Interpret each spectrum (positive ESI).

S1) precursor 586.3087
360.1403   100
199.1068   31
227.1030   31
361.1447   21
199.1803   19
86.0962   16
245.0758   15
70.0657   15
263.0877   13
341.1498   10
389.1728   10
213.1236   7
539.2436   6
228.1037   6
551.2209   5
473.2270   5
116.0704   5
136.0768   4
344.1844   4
Small ions: 116.0704 C5H10NO2+, 86.0962 C5H12N+, 70.0657 C4H8N+. Commonly read as 86.0962 (leucine or isoleucine immonium), though other structures fit. tR 137 s.

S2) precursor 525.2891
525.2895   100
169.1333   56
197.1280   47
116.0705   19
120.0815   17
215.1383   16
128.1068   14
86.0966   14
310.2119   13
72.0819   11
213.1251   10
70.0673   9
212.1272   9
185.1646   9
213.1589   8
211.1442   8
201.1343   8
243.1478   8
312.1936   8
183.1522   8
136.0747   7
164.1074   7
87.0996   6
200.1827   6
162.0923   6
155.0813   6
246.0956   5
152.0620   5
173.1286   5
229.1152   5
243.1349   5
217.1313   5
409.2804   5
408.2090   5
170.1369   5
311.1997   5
Small ions: 164.1074 C10H14NO+, 116.0705 C5H10NO2+, 86.0966 C5H12N+. Commonly read as 86.0966 (leucine or isoleucine immonium), though other structures fit. tR 171 s.

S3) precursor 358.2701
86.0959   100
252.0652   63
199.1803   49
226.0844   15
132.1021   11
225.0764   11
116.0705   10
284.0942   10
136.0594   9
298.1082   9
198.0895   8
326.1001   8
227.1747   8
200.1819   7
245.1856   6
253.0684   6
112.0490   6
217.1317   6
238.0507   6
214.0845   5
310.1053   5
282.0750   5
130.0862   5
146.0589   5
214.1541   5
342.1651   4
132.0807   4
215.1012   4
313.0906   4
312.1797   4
Likely formula C18H35N3O4 ([M+H]+, ion C18H36N3O4+). (p = 0.75). tR 180 s.
Fragment ions: 86.0959 = C5H12N+; 116.0705 = C5H10NO2+; 130.0862 = C6H12NO2+; 132.0807 = C9H10N+; 132.1021 = C6H14NO2+; 136.0594 = C4H10NO4+; 146.0589 = C9H8NO+; 199.1803 = C11H23N2O+; 214.1541 = C10H20N3O2+; 215.1012 = C9H15N2O4+; 227.1747 = C12H23N2O2+; 245.1856 = C12H25N2O3+

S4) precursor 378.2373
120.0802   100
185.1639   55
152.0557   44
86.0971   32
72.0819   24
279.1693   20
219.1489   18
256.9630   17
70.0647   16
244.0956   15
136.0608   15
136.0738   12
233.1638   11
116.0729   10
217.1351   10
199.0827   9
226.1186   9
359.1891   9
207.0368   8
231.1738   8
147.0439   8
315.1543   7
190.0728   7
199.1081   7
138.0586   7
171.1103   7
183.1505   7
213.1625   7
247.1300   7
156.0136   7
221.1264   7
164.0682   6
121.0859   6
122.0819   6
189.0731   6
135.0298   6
Likely formula C20H31N3O4 ([M+H]+, ion C20H32N3O4+). (p = 0.98). tR 184 s.
Fragment ions: 70.0647 = C4H8N+; 86.0971 = C5H12N+; 120.0802 = C8H10N+; 136.0608 = C4H10NO4+; 147.0439 = C9H7O2+; 185.1639 = C10H21N2O+; 199.1081 = C9H15N2O3+; 213.1625 = C16H21+; 219.1489 = C13H19N2O+; 221.1264 = C12H17N2O2+; 226.1186 = C10H16N3O3+; 231.1738 = C16H23O+; 233.1638 = C14H21N2O+; 279.1693 = C15H23N2O3+ (loss of C5H9NO)
Structure candidates for C20H31N3O4 [M+H]+, most likely first: 6% Val-Phe-Ile, CCC(C)C(NC(=O)C(Cc1ccccc1)NC(=O)C(N)C(C)C)C(=O)O; 5% Val-Phe-Leu, CC(C)CC(NC(=O)C(Cc1ccccc1)NC(=O)C(N)C(C)C)C(=O)O; 5% Val-Leu-Phe, CC(C)CC(NC(=O)C(N)C(C)C)C(=O)NC(Cc1ccccc1)C(=O)O; 84% none of these

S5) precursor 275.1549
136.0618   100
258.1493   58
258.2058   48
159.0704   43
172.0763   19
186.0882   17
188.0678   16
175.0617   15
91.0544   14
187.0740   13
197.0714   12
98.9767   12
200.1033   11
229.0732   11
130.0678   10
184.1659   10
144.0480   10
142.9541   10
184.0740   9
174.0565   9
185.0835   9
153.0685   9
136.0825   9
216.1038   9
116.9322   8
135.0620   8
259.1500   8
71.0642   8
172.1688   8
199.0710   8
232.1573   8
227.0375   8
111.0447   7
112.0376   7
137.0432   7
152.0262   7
Small ions: 91.0544 C7H7+. tR 216 s.

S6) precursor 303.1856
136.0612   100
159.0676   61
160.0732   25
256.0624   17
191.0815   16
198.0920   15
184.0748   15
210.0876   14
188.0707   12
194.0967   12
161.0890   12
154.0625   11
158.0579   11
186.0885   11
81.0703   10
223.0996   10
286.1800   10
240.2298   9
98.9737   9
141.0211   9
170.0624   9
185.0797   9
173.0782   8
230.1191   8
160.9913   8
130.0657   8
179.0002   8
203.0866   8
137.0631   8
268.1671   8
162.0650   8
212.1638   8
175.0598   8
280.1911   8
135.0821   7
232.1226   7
Small ions: 130.0657 C9H8N+, 81.0703 C6H9+. tR 284 s.

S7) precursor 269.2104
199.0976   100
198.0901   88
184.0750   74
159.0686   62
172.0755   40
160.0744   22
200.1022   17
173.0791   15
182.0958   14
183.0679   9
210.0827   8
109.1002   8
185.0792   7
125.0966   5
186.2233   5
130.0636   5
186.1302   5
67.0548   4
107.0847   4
Small ions: 125.0966 C8H13O+, 109.1002 C8H13+. tR 328 s.

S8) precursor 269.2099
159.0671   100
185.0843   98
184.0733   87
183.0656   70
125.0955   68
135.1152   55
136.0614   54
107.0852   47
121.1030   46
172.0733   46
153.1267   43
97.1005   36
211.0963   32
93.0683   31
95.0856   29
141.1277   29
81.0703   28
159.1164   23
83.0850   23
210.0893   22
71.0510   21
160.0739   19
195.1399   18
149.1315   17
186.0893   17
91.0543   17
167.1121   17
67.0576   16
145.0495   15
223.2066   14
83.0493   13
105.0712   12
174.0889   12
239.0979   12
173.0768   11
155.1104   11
Small ions: 149.1315 C11H17+, 141.1277 C9H17O+, 107.0852 C8H11+, 97.1005 C7H13+, 95.0856 C7H11+, 83.0850 C6H11+, 83.0493 C5H7O+, 81.0703 C6H9+. tR 391 s.

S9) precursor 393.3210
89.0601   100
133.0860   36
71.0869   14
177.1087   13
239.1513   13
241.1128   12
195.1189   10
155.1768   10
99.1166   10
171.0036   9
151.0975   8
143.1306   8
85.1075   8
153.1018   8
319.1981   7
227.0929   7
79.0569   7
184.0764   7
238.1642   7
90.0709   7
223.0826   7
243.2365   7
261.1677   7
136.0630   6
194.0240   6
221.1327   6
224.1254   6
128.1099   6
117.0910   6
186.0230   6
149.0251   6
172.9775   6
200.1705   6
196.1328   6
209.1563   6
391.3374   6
Likely formula C21H44O6 ([M+H]+, ion C21H45O6+). Likely class: Organooxygen compounds. (p = 0.80). tR 423 s.
Fragment ions: 99.1166 = C7H15+; 117.0910 = C6H13O2+
Structure candidates for C21H44O6 [M+H]+, most likely first: 39% 2-[2-[2-[2-(2-undecoxyethoxy)ethoxy]ethoxy]ethoxy]ethanol, CCCCCCCCCCCOCCOCCOCCOCCOCCO; 3% CCCCCCCC(C)CCOCCOCCOCCOCCOCCO; 58% none of these

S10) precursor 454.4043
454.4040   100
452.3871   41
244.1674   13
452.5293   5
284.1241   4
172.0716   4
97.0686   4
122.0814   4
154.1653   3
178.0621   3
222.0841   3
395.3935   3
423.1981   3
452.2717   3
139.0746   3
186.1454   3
Small ions: 122.0814 C4H12NO3+. Ranked ion formulas (unconfirmed): C31H52NO+, score 0.32. tR 672 s.

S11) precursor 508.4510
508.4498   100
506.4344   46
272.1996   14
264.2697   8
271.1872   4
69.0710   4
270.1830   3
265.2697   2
Ranked ion formulas (unconfirmed): C35H58NO+, score 0.53. The first would be C35H57NO as [M+H]+. If C35H58NO+: assigned ions: 272.1996 C18H26NO+, 270.1830 C18H24NO+. tR 673 s.

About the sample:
Organism: Pseudomonas aeruginosa
Instrument: impact
Porcine gastric mucin % w/v: 0.5
Setting: static 24-well plate, 37 C
Strain: PAO1
Medium: Soothill artificial sputum medium
Time: 72 h
Dataset: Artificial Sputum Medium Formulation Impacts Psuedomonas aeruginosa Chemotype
Keywords: artificial sputum medium, ASM, Biofilm
Accession: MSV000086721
